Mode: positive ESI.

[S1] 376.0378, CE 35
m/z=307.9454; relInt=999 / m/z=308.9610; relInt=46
Ion formula probably C15H17Cl3N3O2+. Much of the strong signal is not assigned to this ion. tR 15.7 min.

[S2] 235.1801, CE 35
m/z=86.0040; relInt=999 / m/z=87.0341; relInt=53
Ion formula probably C14H23N2O+. tR 15.7 min.

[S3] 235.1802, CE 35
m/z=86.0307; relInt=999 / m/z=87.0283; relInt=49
Ion formula probably C14H23N2O+. Much of the strong signal is not assigned to this ion. tR 15.8 min.

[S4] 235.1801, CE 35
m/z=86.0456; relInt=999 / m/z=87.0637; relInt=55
Ion formula probably C14H23N2O+. Much of the strong signal is not assigned to this ion. tR 15.9 min.

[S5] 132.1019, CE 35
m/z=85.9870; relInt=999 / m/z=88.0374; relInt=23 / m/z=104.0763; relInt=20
Ion formula probably C6H14NO2+. This scan alone may not settle the call. Much of the strong signal is not assigned to this ion. tR 16.0 min.

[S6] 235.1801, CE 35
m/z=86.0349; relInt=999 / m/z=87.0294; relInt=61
Ion formula probably C14H23N2O+. Much of the strong signal is not assigned to this ion. tR 16.0 min.

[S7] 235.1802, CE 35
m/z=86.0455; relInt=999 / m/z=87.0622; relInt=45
Ion formula probably C14H23N2O+. Much of the strong signal is not assigned to this ion. tR 16.1 min.

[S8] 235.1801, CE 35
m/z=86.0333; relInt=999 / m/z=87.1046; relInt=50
Ion formula probably C14H23N2O+. Much of the strong signal is not assigned to this ion. tR 16.1 min.

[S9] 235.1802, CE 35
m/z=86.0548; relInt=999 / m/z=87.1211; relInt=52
Ion formula probably C14H23N2O+. Much of the strong signal is not assigned to this ion. tR 16.2 min.

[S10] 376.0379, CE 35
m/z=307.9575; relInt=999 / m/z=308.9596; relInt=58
Ion formula probably C15H17Cl3N3O2+. Much of the strong signal is not assigned to this ion. tR 16.2 min.

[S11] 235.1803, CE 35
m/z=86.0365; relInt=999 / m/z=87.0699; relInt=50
Ion formula probably C14H23N2O+. Much of the strong signal is not assigned to this ion. tR 16.2 min.

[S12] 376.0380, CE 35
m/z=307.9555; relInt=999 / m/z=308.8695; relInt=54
Ion formula probably C15H17Cl3N3O2+. This scan alone may not settle the call. Much of the strong signal is not assigned to this ion. tR 16.2 min.

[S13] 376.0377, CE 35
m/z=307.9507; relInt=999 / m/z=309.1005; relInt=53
Ion formula probably C15H17Cl3N3O2+. This scan alone may not settle the call. Much of the strong signal is not assigned to this ion. tR 16.3 min.

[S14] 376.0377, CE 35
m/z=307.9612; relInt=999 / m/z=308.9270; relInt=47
Ion formula probably C15H17Cl3N3O2+. This scan alone may not settle the call. Much of the strong signal is not assigned to this ion. tR 16.3 min.

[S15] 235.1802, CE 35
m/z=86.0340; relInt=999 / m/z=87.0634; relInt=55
Ion formula probably C14H23N2O+. Much of the strong signal is not assigned to this ion. tR 16.3 min.

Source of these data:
Organism listed for the study: Cucurbita maxima
Mass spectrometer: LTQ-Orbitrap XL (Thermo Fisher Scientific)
Sample: treatment: raw; organism: Cucurbita maxima; tissue: fruit; isolate: KDRI2022_SE67_CM0001
Dataset: LC-MS analysis of boiled squash
Accession: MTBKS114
